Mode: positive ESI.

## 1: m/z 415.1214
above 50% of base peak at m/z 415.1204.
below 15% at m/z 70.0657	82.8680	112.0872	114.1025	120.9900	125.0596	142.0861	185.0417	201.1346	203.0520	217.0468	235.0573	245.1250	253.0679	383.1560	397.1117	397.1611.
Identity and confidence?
Neutral losses: H2O to 397.1117, C6H10O5 to 253.0679, C6H12O6 to 235.0573. Low-mass fragments fit 125.0596 C7H9O2+, 114.1025 C5H12N3+, 112.0872 C5H10N3+, 70.0657 C4H8N+. Possible markers: 70.0657 (proline immonium). Formula candidates: C15H23N6O4S2+, score 0.10. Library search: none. RT = 1.9 min

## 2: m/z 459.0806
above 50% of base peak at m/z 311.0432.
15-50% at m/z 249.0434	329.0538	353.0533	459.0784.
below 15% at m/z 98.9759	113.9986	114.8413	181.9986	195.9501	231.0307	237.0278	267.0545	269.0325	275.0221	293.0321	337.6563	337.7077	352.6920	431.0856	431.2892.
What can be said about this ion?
Reads as metal adduct ion. RT = 2.6 min

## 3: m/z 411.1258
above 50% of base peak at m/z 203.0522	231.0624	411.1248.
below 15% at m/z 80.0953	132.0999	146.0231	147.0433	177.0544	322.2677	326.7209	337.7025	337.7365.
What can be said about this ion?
Tentatively Geniposide, COC(=O)C1=COC(OC2OC(CO)C(O)C(O)C2O)C2C(CO)=CCC12 or a related isomer (C17H24O10, [M+Na]+). RT = 2.8 min.
Structure candidates for C17H24O10 [M+Na]+, most likely first: Geniposide, COC(=O)C1=COC(OC2OC(CO)C(O)C(O)C2O)C2C(CO)=CCC12 (0.17) | COCC1=COC(OC2OC(CO)C(O)C(O)C2O)C2C1C(=O)C1OC12C (0.04) | something else (0.79)
Annotated peaks: 411.1248 precursor | 231.0624 C11H12NaO4+ (loss of C6H12O6) | 203.0522 C6H12NaO6+ | 177.0544 C10H9O3+ | 147.0433 C9H7O2+

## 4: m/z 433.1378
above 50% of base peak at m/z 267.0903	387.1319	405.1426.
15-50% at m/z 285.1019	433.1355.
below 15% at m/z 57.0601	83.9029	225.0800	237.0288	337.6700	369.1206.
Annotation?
Reads as metal adduct ion. RT = 3.1 min

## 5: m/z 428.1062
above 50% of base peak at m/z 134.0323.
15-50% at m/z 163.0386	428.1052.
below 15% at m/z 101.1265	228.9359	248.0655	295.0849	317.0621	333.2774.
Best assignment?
Formula candidates: C13H23N3O11P+, score 0.10. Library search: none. RT = 3.3 min

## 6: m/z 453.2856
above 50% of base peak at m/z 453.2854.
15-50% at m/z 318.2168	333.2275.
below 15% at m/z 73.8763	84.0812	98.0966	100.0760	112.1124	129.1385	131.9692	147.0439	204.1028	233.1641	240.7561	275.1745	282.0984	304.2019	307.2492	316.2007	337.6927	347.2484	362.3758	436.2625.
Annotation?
Ion C26H37N4O3+, likely [M+H]+ of C26H36N4O3; structure open. RT = 3.3 min.
Annotated peaks: 453.2854 precursor | 347.2484 C24H31N2+ (loss of C2H6N2O3) | 333.2275 C18H29N4O2+ (loss of C8H8O) | 318.2168 C18H28N3O2+ (loss of C8H9NO) | 316.2007 C18H26N3O2+ (loss of C8H11NO) | 307.2492 C17H31N4O+ (loss of C9H6O2) | 304.2019 C17H26N3O2+ (loss of C9H11NO) | 275.1745 C16H23N2O2+ (loss of C10H14N2O) | 233.1641 C14H21N2O+ | 204.1028 C12H14NO2+ | 147.0439 C9H7O2+ | 129.1385 C7H17N2+ | 112.1124 C7H14N+ | 100.0760 C5H10NO+ | 98.0966 C6H12N+ | 84.0812 C5H10N+

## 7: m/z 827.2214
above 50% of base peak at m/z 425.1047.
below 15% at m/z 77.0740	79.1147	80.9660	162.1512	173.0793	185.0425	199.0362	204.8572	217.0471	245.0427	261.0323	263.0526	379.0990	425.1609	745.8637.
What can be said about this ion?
Tentative composition C34H44NaO22+. RT = 3.3 min.
Annotated peaks: 425.1609 C24H25O7+ | 425.1047 C17H22NaO11+ | 379.0990 C16H20NaO9+ | 263.0526 C11H12NaO6+ | 245.0427 C11H10NaO5+ | 217.0471 C10H10NaO4+ | 199.0362 C10H8NaO3+ | 185.0425 C6H10NaO5+ | 173.0793 C6H14NaO4+

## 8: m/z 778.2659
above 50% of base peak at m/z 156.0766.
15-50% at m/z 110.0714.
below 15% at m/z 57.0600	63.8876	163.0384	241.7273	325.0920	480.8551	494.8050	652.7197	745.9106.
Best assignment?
Low-mass fragments fit 156.0766 C6H10N3O2+, 110.0714 C5H8N3+. Possible markers: 110.0714 (histidine immonium). No formula scored well. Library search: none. RT = 3.4 min

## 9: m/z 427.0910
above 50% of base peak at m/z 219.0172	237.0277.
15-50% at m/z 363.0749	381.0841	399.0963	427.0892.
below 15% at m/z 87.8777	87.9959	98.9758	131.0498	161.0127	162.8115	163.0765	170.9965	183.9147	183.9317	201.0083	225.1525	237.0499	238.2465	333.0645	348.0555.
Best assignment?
Reads as metal adduct ion. RT = 3.4 min

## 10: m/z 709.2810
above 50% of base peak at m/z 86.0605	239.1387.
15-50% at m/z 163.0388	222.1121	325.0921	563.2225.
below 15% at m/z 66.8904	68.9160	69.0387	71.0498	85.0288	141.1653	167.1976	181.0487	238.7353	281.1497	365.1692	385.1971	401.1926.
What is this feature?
Neutral losses: C6H10O4 to 563.2225. Low-mass fragments fit 86.0605 C4H8NO+. Formula candidates: C33H45N2O15+, score 0.22. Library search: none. RT = 3.7 min

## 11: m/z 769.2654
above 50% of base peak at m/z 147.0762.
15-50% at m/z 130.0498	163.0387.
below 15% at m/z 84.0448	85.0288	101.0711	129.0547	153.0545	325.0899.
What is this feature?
Low-mass fragments fit 147.0762 C5H11N2O3+, 130.0498 C5H8NO3+, 84.0448 C4H6NO+. No formula scored well. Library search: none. RT = 3.7 min

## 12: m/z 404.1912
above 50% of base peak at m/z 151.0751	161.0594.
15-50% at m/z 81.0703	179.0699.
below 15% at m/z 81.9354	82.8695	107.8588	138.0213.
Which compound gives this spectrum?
Tentative composition C18H30NO9+. Another ion of the same compound would help confirm this. RT = 3.7 min.
Annotated peaks: 179.0699 C10H11O3+ | 161.0594 C10H9O2+ | 151.0751 C9H11O2+ | 81.0703 C6H9+

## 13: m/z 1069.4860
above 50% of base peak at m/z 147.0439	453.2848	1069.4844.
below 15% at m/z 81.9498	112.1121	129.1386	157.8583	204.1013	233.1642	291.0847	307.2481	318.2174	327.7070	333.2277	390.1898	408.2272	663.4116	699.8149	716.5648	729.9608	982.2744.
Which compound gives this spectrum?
Low-mass fragments fit 129.1386 C7H17N2+, 112.1121 C7H14N+. No formula scored well. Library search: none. RT = 3.8 min

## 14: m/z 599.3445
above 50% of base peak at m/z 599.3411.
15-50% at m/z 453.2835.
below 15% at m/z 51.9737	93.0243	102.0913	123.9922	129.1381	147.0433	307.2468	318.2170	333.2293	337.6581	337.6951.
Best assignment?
Low-mass fragments fit 129.1381 C7H17N2+, 102.0913 C5H12NO+. No formula scored well. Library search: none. RT = 3.8 min

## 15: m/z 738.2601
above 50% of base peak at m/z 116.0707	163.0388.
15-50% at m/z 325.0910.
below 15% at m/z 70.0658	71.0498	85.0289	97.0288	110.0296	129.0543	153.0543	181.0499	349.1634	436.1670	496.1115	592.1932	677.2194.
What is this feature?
Ion C34H44NO17+, likely [M+H]+ of C34H43NO17; structure open. RT = 3.8 min.
Annotated peaks: 325.0910 C15H17O8+ | 163.0388 C9H7O3+ | 153.0543 C8H9O3+ | 129.0543 C6H9O3+ | 116.0707 C5H10NO2+ | 85.0289 C4H5O2+ | 70.0658 C4H8N+

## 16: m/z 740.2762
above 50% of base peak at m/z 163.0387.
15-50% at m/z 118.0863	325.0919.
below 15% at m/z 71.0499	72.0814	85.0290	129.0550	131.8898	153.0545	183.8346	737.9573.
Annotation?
Tentative composition C34H46NO17+. RT = 3.9 min.
Annotated peaks: 325.0919 C15H17O8+ | 163.0387 C9H7O3+ | 153.0545 C8H9O3+ | 129.0550 C6H9O3+ | 118.0863 C5H12NO2+ | 85.0290 C4H5O2+ | 72.0814 C4H10N+ | 71.0499 C4H7O+

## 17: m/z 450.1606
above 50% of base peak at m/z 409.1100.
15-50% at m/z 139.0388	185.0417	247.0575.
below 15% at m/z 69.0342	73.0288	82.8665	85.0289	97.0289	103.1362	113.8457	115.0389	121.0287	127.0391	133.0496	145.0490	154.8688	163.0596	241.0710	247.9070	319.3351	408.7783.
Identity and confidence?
Composition C18H28NO12+; not identified further. This scan alone may not settle the call. Much of the strong signal is not assigned to this ion. RT = 3.9 min

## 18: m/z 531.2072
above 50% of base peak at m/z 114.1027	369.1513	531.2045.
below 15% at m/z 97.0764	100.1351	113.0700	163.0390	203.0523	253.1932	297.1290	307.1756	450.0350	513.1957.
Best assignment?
Tentative composition C24H35O13+. Another ion of the same compound would help confirm this. RT = 3.9 min

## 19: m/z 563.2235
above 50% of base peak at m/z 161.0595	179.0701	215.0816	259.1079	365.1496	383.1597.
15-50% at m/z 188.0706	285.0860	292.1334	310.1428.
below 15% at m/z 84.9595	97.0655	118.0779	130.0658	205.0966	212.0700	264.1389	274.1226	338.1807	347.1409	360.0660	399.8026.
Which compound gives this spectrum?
Ion C27H35N2O11+, likely [M+H]+ of C27H34N2O11; structure open. RT = 3.9 min.
Structure candidates for C27H34N2O11 [M+H]+, most likely first: COC(=O)C1=COC(OC2OC(CO)C(O)C(O)C2O)C2C1CC1c3[nH]c4ccccc4c3CC[N+]1([O-])C2CO (0.08) | CC1(O)CCC2C(C(=O)NC(Cc3c[nH]c4ccccc34)C(=O)O)=COC(OC3OC(CO)C(O)C(O)C3O)C21 (in silico) (0.03) | something else (0.89)
Annotated peaks: 383.1597 C21H23N2O5+ (loss of C6H12O6) | 365.1496 C21H21N2O4+ (loss of C6H14O7) | 338.1807 C14H28NO8+ | 310.1428 C19H20NO3+ | 292.1334 C19H18NO2+ | 285.0860 C15H13N2O4+ | 274.1226 C19H16NO+ | 264.1389 C18H18NO+ | 259.1079 C14H15N2O3+ | 215.0816 C12H11N2O2+ | 212.0700 C13H10NO2+ | 205.0966 C11H13N2O2+ | 188.0706 C11H10NO2+ | 179.0701 C10H11O3+ | 161.0595 C10H9O2+ | 130.0658 C9H8N+ | 97.0655 C6H9O+

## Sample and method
Organism or sample type: Rotheca myricoides
MS platform: Orbitrap Fusion
Study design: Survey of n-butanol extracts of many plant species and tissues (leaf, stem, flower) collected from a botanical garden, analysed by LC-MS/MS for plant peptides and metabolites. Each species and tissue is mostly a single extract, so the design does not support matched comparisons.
Material: flower
Setting: botanical garden, adult live plants
Dataset: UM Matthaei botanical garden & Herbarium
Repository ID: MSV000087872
